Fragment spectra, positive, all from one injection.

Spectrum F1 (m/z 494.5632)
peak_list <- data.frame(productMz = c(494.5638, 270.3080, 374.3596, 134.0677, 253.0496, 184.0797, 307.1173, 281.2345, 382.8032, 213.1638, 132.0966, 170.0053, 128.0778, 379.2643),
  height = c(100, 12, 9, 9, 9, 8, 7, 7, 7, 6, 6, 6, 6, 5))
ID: Best ion formula, uncertain: C34H72N+. A better scan would help confirm this. tR 554 s.

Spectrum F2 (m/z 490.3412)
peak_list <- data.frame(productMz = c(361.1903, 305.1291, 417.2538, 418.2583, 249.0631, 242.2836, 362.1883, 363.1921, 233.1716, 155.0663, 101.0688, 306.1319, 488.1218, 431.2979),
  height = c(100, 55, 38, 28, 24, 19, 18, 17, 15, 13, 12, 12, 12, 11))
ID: Best ion formula, uncertain: C31H44N3O2+. A better scan would help confirm this. Confidence 0.87. tR 588 s.
Fragment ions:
- 242.2836 C16H36N+
- 249.0631 C15H9N2O2+
- 305.1291 C19H17N2O2+
- 361.1903 C23H25N2O2+
- 417.2538 C27H33N2O2+ (loss of C4H11N)

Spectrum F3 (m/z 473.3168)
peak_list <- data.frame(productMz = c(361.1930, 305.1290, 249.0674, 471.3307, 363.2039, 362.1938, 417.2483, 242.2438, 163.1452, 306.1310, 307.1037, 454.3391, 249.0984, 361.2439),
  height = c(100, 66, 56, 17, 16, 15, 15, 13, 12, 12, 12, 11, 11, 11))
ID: C29H46O3P+; most likely C29H45O3P as [M+H]+. No structure assigned. A better scan would help confirm this. Confidence 0.88. tR 585 s.
Possible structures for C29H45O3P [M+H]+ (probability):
- CC(C)(C)c1ccc(OP(C)(=O)Oc2ccc(C(C)(C)C)cc2C(C)(C)C)c(C(C)(C)C)c1, p=22%
- bis(2,4-ditert-butylphenyl) methyl phosphite, COP(Oc1ccc(C(C)(C)C)cc1C(C)(C)C)Oc1ccc(C(C)(C)C)cc1C(C)(C)C, p=12%
- Cc1cc(C(C)(C)C)c(OP(O)Oc2ccc(C(C)(C)C)cc2C(C)(C)C)c(C(C)(C)C)c1, p=10%
- other, p=56%
Fragment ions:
- 305.1290 C17H22O3P+
- 361.1930 C21H30O3P+
- 363.2039 C21H32O3P+

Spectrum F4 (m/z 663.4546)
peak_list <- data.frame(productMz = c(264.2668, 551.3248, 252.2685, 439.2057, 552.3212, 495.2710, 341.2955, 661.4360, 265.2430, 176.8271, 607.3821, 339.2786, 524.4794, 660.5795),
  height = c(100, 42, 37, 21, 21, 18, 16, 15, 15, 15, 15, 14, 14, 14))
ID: Best ion formula, uncertain: C42H64O4P+. This spectrum alone may not be enough to confirm it. Much of the strong signal is not assigned to this ion. tR 589 s.

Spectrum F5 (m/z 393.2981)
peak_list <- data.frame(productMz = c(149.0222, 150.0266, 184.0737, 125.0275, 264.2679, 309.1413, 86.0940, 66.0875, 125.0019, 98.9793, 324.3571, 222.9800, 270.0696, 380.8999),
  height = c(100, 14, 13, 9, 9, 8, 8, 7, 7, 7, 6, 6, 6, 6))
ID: Best ion formula, uncertain: C22H42NaO4+. A better scan would help confirm this. tR 586 s.

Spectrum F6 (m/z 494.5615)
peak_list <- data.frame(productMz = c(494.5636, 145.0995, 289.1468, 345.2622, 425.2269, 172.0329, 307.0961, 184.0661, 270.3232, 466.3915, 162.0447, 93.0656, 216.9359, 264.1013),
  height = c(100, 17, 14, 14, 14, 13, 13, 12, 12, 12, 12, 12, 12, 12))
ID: Best ion formula, uncertain: C34H72N+. A better scan would help confirm this. Much of the strong signal is not assigned to this ion. tR 522 s.

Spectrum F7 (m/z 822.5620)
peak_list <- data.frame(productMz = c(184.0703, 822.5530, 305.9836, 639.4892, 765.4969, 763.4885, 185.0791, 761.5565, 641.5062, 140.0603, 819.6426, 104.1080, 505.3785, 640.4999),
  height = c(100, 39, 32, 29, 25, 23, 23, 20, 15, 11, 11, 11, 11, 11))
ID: Best ion formula, uncertain: C46H81NO9P+. tR 578 s.

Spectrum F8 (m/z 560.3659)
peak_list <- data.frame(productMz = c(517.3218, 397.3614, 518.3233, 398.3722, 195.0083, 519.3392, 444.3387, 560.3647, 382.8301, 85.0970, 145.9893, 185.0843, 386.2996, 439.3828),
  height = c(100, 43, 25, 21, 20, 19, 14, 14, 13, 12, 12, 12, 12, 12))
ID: A weak lead: LPE 22:0, C27H56NO7P, [M+Na]+. Confidence 0.58. tR 533 s.
Fragment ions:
- 517.3218 C25H51NaO7P+ (loss of C2H5N)
- 560.3647 C27H56NNaO7P+ precursor

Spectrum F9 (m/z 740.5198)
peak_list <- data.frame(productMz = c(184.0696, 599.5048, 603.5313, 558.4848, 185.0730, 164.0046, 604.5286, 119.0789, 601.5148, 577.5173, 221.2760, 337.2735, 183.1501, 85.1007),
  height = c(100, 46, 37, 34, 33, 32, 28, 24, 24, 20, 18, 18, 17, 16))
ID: Best ion formula, uncertain: C39H76NNaO8P+. Likely class: Glycerophospholipids. Confidence 0.72. tR 568 s.
Fragment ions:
- 85.1007 C6H13+
- 337.2735 C21H37O3+
- 601.5148 C37H70NaO4+
- 603.5313 C37H72NaO4+

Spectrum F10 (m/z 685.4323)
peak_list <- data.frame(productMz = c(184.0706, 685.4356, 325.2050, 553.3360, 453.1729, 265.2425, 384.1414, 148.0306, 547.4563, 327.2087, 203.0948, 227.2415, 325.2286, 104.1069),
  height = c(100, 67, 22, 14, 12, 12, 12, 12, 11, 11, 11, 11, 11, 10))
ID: By mass alone: 104.1069 C5H14NO+. tR 513 s.

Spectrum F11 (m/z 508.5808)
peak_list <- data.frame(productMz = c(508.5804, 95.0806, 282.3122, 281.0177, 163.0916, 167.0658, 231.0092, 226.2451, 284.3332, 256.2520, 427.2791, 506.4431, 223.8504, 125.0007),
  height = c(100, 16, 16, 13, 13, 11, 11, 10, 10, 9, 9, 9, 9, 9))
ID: Best ion formula, uncertain: C35H74N+. tR 561 s.

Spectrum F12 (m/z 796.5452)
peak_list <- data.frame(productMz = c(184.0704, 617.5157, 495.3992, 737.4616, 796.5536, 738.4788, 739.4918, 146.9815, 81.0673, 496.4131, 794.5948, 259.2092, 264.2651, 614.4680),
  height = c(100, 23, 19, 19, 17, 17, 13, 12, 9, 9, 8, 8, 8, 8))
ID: Best ion formula, uncertain: C44H79NO9P+. tR 515 s.

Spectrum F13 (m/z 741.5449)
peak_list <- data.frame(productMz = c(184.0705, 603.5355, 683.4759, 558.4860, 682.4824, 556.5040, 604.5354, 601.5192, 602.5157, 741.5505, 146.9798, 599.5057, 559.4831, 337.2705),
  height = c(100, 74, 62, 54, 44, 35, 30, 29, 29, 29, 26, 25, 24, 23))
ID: Best ion formula, uncertain: C39H79N2NaO7P+. A better scan would help confirm this. Confidence 0.62. tR 544 s.
Fragment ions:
- 602.5157 C38H68NO4+
- 683.4759 C35H69N2NaO7P+ (loss of C4H10)
- 741.5505 C39H79N2NaO7P+ precursor

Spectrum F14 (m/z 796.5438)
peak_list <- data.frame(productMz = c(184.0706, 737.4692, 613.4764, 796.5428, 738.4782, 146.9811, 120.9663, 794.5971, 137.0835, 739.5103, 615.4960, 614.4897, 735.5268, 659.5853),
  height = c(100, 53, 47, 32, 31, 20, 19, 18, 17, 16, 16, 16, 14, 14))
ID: Best ion formula, uncertain: C42H80NNaO9P+. Confidence 0.75. tR 536 s.
Fragment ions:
- 146.9811 C2H5NaO4P+
- 735.5268 C41H77NaO7P+ (loss of CH3NO2)
- 737.4692 C39H71NaO9P+ (loss of C3H9N)
- 796.5428 C42H80NNaO9P+ precursor

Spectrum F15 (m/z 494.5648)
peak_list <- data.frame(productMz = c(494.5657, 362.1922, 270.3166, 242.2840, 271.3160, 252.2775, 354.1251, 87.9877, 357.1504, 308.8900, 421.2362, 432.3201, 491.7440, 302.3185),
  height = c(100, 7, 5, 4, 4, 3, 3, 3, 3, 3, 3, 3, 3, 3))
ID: Best ion formula, uncertain: C34H72N+. tR 585 s.

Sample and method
Source given for the study: Homo sapiens
Acquired on: maXis
Preparation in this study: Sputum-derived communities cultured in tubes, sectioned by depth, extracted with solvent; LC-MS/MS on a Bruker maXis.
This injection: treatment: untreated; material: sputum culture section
Project: 3D WinCF Tubes
